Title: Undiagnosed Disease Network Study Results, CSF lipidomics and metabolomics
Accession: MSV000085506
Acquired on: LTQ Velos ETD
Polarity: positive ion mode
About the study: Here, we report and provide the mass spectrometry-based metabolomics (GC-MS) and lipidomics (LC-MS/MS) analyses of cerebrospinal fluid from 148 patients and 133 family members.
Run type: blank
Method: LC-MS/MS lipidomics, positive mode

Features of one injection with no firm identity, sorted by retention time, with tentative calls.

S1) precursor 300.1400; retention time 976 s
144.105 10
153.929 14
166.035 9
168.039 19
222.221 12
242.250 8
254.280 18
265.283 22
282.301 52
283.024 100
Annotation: No confident match or formula.

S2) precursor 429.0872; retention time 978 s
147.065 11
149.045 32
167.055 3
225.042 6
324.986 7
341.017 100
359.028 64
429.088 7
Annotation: Reads as siloxane background ion.

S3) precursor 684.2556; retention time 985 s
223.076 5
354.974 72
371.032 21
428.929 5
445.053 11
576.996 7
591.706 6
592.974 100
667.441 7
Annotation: Reads as siloxane background ion. A better scan would help confirm this.

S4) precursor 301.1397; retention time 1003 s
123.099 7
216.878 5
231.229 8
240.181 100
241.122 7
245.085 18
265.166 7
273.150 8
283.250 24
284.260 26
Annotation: Best ion formula, uncertain: C16H22NaO4+. This ion alone may not settle the call.

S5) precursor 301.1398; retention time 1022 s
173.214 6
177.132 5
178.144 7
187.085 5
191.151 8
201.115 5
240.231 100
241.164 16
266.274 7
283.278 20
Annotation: Best ion formula, uncertain: C16H22NaO4+. This ion alone may not settle the call.

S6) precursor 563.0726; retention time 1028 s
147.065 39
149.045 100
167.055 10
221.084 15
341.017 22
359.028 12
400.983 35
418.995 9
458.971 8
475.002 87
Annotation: Reads as siloxane background ion.

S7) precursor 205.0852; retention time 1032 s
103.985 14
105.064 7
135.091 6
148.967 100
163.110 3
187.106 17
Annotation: Best ion formula, uncertain: C12H13O3+. A better scan would help confirm this. Much of the strong signal is not assigned to this ion.

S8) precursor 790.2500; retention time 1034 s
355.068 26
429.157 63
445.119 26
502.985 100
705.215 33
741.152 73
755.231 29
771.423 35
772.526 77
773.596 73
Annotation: Reads as siloxane background ion. A better scan would help confirm this.

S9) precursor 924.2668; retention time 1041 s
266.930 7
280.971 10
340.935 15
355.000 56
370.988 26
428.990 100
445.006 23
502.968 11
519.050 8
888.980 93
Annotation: Reads as siloxane background ion. A better scan would help confirm this.

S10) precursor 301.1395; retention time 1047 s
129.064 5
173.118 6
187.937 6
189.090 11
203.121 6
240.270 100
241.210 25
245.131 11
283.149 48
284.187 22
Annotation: Best ion formula, uncertain: C16H22NaO4+. A better scan would help confirm this.

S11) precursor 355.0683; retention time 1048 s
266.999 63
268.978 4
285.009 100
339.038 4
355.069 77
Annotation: Reads as siloxane background ion.

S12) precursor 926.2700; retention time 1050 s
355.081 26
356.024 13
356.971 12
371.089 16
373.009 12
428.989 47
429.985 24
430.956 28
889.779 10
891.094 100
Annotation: Reads as siloxane background ion. A better scan would help confirm this.

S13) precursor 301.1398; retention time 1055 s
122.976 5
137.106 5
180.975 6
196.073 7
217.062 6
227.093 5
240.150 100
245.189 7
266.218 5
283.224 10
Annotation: Best ion formula, uncertain: C16H22NaO4+. A better scan would help confirm this.

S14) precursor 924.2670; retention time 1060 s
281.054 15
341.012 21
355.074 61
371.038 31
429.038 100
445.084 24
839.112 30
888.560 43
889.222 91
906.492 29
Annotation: Reads as siloxane background ion. A better scan would help confirm this.

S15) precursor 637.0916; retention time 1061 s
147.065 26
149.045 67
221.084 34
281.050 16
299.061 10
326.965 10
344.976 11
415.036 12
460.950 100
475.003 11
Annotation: Reads as siloxane background ion.

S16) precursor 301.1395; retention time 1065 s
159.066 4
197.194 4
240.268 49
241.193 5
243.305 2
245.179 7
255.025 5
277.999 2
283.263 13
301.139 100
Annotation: Best ion formula, uncertain: C16H22NaO4+. A better scan would help confirm this.

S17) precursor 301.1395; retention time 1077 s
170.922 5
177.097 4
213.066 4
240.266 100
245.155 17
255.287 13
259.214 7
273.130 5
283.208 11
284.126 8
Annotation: Best ion formula, uncertain: C16H22NaO4+. This ion alone may not settle the call.

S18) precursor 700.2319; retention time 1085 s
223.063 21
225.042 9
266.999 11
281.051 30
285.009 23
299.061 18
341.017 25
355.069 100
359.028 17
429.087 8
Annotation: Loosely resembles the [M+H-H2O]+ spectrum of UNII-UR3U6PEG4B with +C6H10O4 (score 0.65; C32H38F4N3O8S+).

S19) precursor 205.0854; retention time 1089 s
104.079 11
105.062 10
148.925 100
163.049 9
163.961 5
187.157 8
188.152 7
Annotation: Best ion formula, uncertain: C12H13O3+. A better scan would help confirm this. Much of the strong signal is not assigned to this ion.

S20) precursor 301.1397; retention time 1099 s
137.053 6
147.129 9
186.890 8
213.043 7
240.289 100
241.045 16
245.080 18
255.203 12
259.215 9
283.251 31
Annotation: Best ion formula, uncertain: C16H22NaO4+. This ion alone may not settle the call.

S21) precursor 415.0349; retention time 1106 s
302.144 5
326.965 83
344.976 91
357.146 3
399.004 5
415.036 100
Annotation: Reads as inorganic or metal-containing ion.

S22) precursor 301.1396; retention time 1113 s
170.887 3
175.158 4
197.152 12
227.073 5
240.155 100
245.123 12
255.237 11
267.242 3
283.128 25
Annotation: Best ion formula, uncertain: C16H22NaO4+. This ion alone may not settle the call.

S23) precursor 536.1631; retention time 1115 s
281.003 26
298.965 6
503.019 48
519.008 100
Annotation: Reads as siloxane background ion. A better scan would help confirm this.

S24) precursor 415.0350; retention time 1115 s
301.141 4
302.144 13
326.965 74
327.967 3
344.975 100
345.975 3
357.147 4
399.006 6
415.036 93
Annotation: Reads as inorganic or metal-containing ion.

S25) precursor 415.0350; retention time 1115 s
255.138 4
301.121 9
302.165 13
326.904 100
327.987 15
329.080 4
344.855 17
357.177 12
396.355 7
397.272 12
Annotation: Reads as inorganic or metal-containing ion. A better scan would help confirm this.

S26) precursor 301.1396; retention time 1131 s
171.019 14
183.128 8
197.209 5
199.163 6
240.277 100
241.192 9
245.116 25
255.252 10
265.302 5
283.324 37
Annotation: Ion formula C16H22NaO4+; adduct and structure open. This ion alone may not settle the call.

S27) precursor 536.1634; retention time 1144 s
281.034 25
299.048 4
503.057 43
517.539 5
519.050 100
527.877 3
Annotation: Reads as siloxane background ion. A better scan would help confirm this.

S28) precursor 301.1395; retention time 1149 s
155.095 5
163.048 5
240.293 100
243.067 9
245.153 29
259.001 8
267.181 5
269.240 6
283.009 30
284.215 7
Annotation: Ion formula C16H22NaO4+; adduct and structure open. This ion alone may not settle the call.

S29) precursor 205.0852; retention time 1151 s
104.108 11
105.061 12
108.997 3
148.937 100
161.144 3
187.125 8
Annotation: Best ion formula, uncertain: C12H13O3+. A better scan would help confirm this. Much of the strong signal is not assigned to this ion.

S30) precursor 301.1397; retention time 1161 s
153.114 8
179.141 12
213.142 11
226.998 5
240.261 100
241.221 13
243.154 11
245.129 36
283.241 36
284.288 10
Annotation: Ion formula C16H22NaO4+; adduct and structure open. This ion alone may not settle the call.
